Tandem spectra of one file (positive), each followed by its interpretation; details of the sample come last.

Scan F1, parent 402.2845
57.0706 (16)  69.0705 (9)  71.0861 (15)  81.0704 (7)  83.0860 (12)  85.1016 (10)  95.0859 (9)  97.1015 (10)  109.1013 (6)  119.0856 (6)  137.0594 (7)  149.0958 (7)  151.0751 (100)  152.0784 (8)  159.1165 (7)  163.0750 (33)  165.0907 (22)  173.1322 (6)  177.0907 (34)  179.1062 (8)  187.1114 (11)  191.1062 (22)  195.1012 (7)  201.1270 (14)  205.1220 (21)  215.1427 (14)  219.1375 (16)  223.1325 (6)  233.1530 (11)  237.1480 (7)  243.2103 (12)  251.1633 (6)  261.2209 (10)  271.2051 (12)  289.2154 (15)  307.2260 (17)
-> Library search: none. No confident formula. Small ions: 173.1322 C13H17+, 159.1165 C12H15+, 149.0958 C10H13O+, 119.0856 C9H11+, 109.1013 C8H13+, 97.1015 C7H13+, 95.0859 C7H11+. RT = 52.4 min

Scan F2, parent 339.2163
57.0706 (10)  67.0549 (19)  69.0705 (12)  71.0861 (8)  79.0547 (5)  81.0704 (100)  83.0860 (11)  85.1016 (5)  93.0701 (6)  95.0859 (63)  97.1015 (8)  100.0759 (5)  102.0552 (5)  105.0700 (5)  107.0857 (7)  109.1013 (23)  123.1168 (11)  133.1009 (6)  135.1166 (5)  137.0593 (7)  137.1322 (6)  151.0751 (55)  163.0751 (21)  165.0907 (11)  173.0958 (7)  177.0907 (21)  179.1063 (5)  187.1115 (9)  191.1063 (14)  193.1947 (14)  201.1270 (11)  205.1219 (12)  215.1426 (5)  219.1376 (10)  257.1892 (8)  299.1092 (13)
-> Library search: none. No confident formula. Small ions: 137.1322 C10H17+, 133.1009 C10H13+, 123.1168 C9H15+, 109.1013 C8H13+, 107.0857 C8H11+, 105.0700 C8H9+, 102.0552 C4H8NO2+, 97.1015 C7H13+, 95.0859 C7H11+, 93.0701 C7H9+. RT = 52.4 min

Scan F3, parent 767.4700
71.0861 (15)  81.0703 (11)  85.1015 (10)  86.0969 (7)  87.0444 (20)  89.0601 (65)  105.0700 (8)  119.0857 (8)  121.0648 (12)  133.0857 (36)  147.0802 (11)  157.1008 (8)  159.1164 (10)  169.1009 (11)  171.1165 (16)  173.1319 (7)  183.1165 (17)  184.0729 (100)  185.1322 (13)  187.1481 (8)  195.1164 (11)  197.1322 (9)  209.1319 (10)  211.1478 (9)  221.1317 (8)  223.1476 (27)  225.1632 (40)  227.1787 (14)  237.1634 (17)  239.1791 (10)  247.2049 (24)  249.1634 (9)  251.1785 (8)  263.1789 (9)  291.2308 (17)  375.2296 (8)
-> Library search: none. No confident formula. Small ions: 173.1319 C13H17+, 171.1165 C13H15+, 169.1009 C13H13+, 159.1164 C12H15+, 157.1008 C12H13+, 133.0857 C6H13O3+, 121.0648 C8H9O+, 119.0857 C9H11+, 105.0700 C8H9+, 89.0601 C4H9O2+, 87.0444 C4H7O2+, 85.1015 C6H13+. Possible markers: 133.0857 (polyethylene glycol unit), 89.0601 (polyethylene glycol unit). RT = 52.5 min

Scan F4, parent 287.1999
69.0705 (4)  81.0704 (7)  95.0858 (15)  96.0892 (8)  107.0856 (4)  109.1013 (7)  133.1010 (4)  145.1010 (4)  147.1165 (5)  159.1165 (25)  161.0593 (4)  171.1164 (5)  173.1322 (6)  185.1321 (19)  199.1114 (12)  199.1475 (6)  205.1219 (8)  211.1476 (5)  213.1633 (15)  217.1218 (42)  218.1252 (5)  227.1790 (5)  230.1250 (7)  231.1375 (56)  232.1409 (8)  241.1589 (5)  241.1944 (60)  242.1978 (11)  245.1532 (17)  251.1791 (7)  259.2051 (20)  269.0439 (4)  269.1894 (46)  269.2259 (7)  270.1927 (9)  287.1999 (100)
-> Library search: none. No confident formula. Small ions: 173.1322 C13H17+, 171.1164 C13H15+, 159.1165 C12H15+, 147.1165 C11H15+, 145.1010 C11H13+, 133.1010 C10H13+, 109.1013 C8H13+, 107.0856 C8H11+, 95.0858 C7H11+. RT = 52.5 min

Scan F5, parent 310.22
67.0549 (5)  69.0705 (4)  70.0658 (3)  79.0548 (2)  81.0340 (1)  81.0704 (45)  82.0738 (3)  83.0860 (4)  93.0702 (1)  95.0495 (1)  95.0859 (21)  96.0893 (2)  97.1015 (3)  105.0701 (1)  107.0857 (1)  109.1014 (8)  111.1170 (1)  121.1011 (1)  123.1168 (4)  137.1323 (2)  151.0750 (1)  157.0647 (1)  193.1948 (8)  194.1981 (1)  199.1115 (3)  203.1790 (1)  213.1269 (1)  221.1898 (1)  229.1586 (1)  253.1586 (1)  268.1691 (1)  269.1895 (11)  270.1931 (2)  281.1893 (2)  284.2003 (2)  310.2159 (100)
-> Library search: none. No confident formula. Small ions: 123.1168 C9H15+, 109.1014 C8H13+, 97.1015 C7H13+, 95.0859 C7H11+. RT = 52.5 min

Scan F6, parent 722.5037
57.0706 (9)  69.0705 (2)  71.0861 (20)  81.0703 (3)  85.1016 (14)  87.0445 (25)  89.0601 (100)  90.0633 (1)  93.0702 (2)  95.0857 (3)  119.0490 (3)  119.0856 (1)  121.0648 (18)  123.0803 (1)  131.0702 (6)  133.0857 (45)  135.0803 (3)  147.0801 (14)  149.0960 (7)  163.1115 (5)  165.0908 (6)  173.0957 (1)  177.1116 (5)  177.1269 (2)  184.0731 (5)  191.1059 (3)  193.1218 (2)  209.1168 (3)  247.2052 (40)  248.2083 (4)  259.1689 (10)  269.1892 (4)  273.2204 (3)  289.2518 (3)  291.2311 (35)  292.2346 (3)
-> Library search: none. No confident formula. Small ions: 165.0908 C10H13O2+, 163.1115 C11H15O+, 149.0960 C10H13O+, 133.0857 C6H13O3+, 131.0702 C6H11O3+, 121.0648 C8H9O+. Possible markers: 133.0857 (polyethylene glycol unit). RT = 52.5 min

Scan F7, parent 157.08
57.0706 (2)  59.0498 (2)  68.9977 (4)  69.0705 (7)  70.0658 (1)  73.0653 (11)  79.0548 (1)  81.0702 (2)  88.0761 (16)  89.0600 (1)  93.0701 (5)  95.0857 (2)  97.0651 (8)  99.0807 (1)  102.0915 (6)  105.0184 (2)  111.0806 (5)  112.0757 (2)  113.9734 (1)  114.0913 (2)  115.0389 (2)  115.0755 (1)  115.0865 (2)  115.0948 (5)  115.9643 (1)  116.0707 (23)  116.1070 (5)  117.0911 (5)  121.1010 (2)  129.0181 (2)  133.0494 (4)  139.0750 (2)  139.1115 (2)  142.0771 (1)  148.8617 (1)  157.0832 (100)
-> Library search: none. No confident formula. Small ions: 95.0857 C7H11+, 93.0701 C7H9+, 81.0702 C6H9+. RT = 52.6 min

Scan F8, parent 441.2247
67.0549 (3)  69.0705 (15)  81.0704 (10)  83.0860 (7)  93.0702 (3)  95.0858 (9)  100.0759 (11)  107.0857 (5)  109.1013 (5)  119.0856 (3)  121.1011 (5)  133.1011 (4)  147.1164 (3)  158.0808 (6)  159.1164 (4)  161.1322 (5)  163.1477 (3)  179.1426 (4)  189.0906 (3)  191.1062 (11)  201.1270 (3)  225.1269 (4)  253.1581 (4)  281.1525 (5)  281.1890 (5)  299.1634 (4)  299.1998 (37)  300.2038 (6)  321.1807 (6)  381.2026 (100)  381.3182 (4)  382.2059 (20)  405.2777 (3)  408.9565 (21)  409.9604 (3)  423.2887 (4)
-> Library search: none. No confident formula. Small ions: 158.0808 C7H12NO3+, 109.1013 C8H13+, 100.0759 C5H10NO+, 95.0858 C7H11+. RT = 52.6 min

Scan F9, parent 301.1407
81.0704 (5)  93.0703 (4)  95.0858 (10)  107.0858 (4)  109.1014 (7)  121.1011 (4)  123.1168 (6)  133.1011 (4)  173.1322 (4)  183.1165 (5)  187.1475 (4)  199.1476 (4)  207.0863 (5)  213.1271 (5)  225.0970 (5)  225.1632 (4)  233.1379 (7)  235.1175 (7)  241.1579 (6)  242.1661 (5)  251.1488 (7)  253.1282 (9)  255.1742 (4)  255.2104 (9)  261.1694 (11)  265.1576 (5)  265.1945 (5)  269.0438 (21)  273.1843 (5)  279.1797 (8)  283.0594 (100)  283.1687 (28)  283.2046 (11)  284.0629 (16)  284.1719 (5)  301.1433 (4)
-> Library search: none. No confident formula. Small ions: 123.1168 C9H15+, 109.1014 C8H13+, 95.0858 C7H11+. RT = 52.7 min

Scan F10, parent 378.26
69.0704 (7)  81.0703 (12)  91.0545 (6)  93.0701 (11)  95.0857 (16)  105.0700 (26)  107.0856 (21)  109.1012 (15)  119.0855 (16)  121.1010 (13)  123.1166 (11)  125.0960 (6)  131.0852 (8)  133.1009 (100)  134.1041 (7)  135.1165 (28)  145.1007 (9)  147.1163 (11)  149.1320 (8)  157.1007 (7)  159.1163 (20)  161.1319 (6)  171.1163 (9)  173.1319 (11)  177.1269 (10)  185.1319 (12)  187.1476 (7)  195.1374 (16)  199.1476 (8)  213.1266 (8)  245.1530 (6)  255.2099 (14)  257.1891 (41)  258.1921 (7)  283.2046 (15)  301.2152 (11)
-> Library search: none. No confident formula. Small ions: 173.1319 C13H17+, 171.1163 C13H15+, 161.1319 C12H17+, 159.1163 C12H15+, 157.1007 C12H13+, 149.1320 C11H17+, 147.1163 C11H15+, 145.1007 C11H13+, 135.1165 C10H15+, 133.1009 C10H13+, 131.0852 C10H11+, 125.0960 C8H13O+, 123.1166 C9H15+, 119.0855 C9H11+, 109.1012 C8H13+, 107.0856 C8H11+, 105.0700 C8H9+, 95.0857 C7H11+, 93.0701 C7H9+, 91.0545 C7H7+, 81.0703 C6H9+. RT = 52.9 min

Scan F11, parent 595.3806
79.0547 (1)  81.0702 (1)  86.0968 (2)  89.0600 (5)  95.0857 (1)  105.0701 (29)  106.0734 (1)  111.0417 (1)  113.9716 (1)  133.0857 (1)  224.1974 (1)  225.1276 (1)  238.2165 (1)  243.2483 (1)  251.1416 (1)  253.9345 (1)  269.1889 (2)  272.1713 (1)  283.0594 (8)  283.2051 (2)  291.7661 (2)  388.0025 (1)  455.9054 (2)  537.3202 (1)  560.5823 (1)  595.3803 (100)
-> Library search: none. No confident formula. Small ions: 105.0701 C8H9+, 89.0600 C4H9O2+, 86.0968 C5H12N+. Possible markers: 89.0600 (polyethylene glycol unit). RT = 52.9 min

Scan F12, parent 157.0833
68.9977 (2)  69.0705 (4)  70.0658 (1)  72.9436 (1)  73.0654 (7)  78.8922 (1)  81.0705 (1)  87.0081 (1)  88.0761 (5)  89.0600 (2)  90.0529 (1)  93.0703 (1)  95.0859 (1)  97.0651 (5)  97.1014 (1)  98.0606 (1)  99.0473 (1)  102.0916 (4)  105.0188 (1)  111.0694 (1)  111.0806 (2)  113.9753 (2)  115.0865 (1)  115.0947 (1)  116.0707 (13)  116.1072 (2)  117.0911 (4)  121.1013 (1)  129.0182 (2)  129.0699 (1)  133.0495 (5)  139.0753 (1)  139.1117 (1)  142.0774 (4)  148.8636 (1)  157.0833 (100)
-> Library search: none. No confident formula. Small ions: 117.0911 C6H13O2+, 116.0707 C5H10NO2+, 115.0865 C5H11N2O+, 89.0600 C4H9O2+, 88.0761 C4H10NO+. RT = 52.9 min

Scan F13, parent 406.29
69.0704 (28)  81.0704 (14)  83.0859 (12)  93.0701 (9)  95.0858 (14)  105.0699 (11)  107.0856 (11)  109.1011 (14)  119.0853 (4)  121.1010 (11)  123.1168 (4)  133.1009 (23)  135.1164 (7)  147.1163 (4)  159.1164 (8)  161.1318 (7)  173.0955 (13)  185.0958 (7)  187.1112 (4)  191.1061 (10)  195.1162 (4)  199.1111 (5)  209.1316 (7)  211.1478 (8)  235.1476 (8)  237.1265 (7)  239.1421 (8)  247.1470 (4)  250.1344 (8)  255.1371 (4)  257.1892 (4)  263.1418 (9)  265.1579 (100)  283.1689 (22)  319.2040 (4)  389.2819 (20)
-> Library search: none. No confident formula. Small ions: 173.0955 C12H13O+, 159.1164 C12H15+, 135.1164 C10H15+, 133.1009 C10H13+, 109.1011 C8H13+, 107.0856 C8H11+, 105.0699 C8H9+, 95.0858 C7H11+, 93.0701 C7H9+. RT = 53.0 min

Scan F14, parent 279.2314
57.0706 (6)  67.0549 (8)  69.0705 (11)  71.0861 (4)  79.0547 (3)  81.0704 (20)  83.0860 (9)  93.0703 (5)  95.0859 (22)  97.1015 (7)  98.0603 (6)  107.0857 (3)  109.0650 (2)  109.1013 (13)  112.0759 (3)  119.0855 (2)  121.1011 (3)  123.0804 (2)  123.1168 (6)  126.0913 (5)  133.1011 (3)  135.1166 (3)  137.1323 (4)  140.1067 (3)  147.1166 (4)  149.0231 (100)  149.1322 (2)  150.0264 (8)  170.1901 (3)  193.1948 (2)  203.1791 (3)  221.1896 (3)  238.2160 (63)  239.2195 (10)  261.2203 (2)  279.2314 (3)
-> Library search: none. No confident formula. Small ions: 123.1168 C9H15+, 109.1013 C8H13+, 97.1015 C7H13+, 95.0859 C7H11+. RT = 53.0 min

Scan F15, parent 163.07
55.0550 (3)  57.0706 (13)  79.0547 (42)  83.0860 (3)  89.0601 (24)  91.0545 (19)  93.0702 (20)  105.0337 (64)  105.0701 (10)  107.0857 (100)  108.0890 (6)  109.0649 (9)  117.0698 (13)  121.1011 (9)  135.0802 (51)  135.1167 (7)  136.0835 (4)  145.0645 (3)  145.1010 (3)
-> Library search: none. No confident formula. Small ions: 89.0601 C4H9O2+. Possible markers: 89.0601 (polyethylene glycol unit). RT = 53.1 min

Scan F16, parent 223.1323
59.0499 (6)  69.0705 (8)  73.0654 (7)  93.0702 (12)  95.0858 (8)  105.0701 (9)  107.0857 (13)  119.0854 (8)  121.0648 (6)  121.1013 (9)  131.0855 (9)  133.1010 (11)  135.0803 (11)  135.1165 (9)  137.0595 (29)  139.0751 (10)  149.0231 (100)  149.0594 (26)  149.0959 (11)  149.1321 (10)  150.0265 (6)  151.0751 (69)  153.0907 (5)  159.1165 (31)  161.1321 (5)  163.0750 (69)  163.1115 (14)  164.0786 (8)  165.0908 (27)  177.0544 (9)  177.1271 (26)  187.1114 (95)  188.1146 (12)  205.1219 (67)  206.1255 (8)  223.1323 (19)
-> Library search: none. No confident formula. Small ions: 165.0908 C10H13O2+, 163.1115 C11H15O+, 161.1321 C12H17+, 159.1165 C12H15+, 151.0751 C9H11O2+, 149.1321 C11H17+, 149.0959 C10H13O+, 137.0595 C8H9O2+, 135.1165 C10H15+, 135.0803 C9H11O+, 133.1010 C10H13+, 131.0855 C10H11+, 121.0648 C8H9O+, 119.0854 C9H11+, 107.0857 C8H11+, 105.0701 C8H9+, 95.0858 C7H11+, 93.0702 C7H9+. RT = 53.1 min

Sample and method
Organism or sample type: Aspergillus wentii
Instrument: Q Exactive
Title: FAC-MS A terreus
MassIVE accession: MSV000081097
